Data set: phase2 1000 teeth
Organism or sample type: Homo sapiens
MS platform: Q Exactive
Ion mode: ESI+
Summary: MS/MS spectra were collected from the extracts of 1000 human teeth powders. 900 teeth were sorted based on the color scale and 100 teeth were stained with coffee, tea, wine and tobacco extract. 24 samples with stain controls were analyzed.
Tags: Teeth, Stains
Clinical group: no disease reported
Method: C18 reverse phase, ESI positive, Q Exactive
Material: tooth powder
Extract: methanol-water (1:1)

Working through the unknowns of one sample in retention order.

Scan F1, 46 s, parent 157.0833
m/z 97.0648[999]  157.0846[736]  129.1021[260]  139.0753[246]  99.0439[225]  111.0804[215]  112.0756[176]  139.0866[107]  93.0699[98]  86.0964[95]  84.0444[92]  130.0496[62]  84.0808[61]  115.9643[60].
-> Small ions: 112.0756 C6H10NO+, 99.0439 C5H7O2+, 84.0808 C5H10N+, 84.0444 C4H6NO+. Formula: undetermined. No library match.

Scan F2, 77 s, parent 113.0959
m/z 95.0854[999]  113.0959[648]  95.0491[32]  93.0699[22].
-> C7H13O+; most likely C7H12O as [M+H]+. No structure assigned. Confidence 0.88.
Chance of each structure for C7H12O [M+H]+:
2-methylcyclohexanone, CC1CCCCC1=O 0.43
5-Methyl-5-hexen-2-one, C=C(C)CCC(C)=O 0.10
4-Heptenal, CCC=CCCC=O 0.09
hept-4-en-2-one, CCC=CCC(C)=O 0.09
5-methylhex-4-enal, CC(C)=CCCC=O 0.04
something else 0.25
Fragment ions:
113.0959: precursor
95.0854: C7H11+ (loss of H2O)

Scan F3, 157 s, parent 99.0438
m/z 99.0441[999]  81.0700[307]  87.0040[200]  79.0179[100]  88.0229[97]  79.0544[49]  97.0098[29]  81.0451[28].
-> C5H7O2+; most likely C5H6O2 as [M+H]+. No structure assigned.

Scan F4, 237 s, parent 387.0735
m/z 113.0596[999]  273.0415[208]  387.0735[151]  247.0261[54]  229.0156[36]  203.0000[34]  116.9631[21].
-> Tentative formulas, best first: C16H19O9S+ (score 0.87, explains 94%); C19H16ClN2O5+ (score 0.12, explains 94%). If right, neutral C16H18O9S, [M+H]+. If C16H19O9S+: fragment formulas: 273.0415 C11H13O6S+, 247.0261 C9H11O6S+, 113.0596 C6H9O2+. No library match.

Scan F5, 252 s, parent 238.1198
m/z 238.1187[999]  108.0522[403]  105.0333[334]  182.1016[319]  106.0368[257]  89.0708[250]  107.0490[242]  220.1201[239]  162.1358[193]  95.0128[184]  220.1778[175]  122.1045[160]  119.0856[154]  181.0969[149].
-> Small ions: 119.0856 C9H11+, 107.0490 C7H7O+, 95.0128 C5H3O2+, 89.0708 C3H9N2O+. Formula: undetermined. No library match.

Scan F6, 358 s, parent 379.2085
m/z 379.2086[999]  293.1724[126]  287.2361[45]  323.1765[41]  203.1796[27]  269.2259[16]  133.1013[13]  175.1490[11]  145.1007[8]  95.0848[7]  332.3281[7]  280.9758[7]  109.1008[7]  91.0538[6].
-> Best ion formula, uncertain: C19H32NaO6+. This ion alone may not settle the call. Confidence 0.81.
Fragment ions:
379.2086: precursor
293.1724: C15H26NaO4+ (loss of C4H6O2)
203.1796: C15H23+
145.1007: C11H13+
133.1013: C10H13+
109.1008: C8H13+
95.0848: C7H11+
91.0538: C7H7+

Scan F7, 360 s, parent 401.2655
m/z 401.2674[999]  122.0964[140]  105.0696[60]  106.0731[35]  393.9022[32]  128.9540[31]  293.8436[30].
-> Small ions: 122.0964 C8H12N+, 105.0696 C8H9+. Formula: undetermined. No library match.
